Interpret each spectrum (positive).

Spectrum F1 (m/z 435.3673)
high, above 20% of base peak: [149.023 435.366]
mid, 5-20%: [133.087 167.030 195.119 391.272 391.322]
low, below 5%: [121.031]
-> Tentative composition C24H51O6+. Observed at 2.6 min.

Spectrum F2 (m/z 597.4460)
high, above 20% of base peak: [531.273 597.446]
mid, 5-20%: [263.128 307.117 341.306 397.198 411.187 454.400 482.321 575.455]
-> Tentative composition C36H62NaO5+. This ion alone may not settle the call. Much of the strong signal is not assigned to this ion. Observed at 2.6 min.

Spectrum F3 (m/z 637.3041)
high, above 20% of base peak: [581.244 [C29H43O8P2+] 637.305 [precursor]]
mid, 5-20%: [525.181 [C25H35O8P2+]]
low, below 5%: [337.024 393.086 [C15H23O8P2+] 469.117 531.273 597.450]
-> Tentative composition C33H51O8P2+. This ion alone may not settle the call. Observed at 2.6 min.

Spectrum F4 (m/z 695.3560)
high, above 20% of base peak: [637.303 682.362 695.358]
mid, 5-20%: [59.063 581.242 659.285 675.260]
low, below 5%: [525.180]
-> Tentative composition C35H57N2O8P2+. This ion alone may not settle the call. Much of the strong signal is not assigned to this ion. Observed at 2.6 min.

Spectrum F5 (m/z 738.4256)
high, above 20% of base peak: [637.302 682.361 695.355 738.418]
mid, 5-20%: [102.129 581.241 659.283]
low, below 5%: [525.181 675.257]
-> Mass differences fit C4H8 to 682.361. Fragments with one fitting formula: 102.129 C6H16N+. No formula scored well. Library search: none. Observed at 2.6 min.

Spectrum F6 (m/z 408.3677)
high, above 20% of base peak: [133.086 195.123 [C8H19O5+] 391.342 [C22H47O5+] 408.368 [precursor]]
mid, 5-20%: [89.060 177.112]
low, below 5%: [151.097 [C6H15O4+]]
-> Tentatively 2-[2-[2-(2-tetradecoxyethoxy)ethoxy]ethoxy]ethanol, CCCCCCCCCCCCCCOCCOCCOCCOCCO or a related isomer (C22H46O5, [M+NH4]+). Observed at 2.6 min.
Possible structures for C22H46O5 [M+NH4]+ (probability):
  2-[2-[2-(2-tetradecoxyethoxy)ethoxy]ethoxy]ethanol, CCCCCCCCCCCCCCOCCOCCOCCOCCO, p=0.51
  something else, p=0.49

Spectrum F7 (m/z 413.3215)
high, above 20% of base peak: [195.122 [C8H19O5+] 391.343 408.366 413.322 [precursor]]
mid, 5-20%: [133.086 177.112]
low, below 5%: [151.096]
-> Tentative composition C22H46NaO5+. This ion alone may not settle the call. Observed at 2.6 min.

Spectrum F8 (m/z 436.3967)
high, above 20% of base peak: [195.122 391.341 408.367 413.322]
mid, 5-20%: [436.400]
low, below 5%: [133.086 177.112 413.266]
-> Mass differences fit C2H4 to 408.367, C2H7N to 391.341. No formula scored well. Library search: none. Observed at 2.6 min.

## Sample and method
Sample origin: Homo sapiens
Material: plasma
Project: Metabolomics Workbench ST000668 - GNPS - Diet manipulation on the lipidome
Keywords: Metabolomics Workbench, ST000668, MS analysis
Accession: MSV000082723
